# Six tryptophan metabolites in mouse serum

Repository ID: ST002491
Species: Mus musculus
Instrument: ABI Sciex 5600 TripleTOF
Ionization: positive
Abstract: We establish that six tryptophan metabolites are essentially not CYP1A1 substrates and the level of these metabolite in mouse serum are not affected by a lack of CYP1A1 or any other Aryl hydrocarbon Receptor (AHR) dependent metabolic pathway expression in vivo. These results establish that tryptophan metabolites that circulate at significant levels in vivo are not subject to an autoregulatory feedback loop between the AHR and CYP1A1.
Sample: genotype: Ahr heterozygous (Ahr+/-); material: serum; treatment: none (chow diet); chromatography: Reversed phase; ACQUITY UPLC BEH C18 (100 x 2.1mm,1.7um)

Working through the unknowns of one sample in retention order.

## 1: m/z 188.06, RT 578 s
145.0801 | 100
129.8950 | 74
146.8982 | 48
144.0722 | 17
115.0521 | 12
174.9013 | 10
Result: Reads as inorganic or metal-containing ion. A better scan would help confirm this. Confidence 0.78.

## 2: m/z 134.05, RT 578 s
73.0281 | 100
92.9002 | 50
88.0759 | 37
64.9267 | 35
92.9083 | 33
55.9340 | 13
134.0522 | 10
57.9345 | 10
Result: Reads as inorganic or metal-containing ion. A better scan would help confirm this. Confidence 0.78.

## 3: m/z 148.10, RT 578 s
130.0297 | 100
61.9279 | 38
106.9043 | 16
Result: Reads as inorganic or metal-containing ion. A better scan would help confirm this. Confidence 0.78.

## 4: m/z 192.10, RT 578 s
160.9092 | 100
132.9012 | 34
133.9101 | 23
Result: Reads as inorganic or metal-containing ion. A better scan would help confirm this. Confidence 0.78.

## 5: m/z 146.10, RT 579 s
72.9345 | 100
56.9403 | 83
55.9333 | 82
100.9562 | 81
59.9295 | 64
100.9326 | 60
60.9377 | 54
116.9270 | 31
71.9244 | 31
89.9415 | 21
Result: Reads as inorganic or metal-containing ion. Confidence 0.80.

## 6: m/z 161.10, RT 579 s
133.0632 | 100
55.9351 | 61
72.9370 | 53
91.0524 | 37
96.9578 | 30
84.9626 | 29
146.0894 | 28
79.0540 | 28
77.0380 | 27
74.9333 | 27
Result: Reads as inorganic or metal-containing ion. A better scan would help confirm this. Confidence 0.78.

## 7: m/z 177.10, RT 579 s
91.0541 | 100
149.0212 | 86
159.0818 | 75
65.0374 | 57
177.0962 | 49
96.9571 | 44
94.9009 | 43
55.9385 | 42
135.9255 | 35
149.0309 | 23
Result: Reads as inorganic or metal-containing ion. A better scan would help confirm this. Confidence 0.78.

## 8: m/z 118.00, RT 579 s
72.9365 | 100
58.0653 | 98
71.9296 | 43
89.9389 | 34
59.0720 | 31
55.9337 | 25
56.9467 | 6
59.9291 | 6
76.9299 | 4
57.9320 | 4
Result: Reads as inorganic or metal-containing ion. Confidence 0.80.
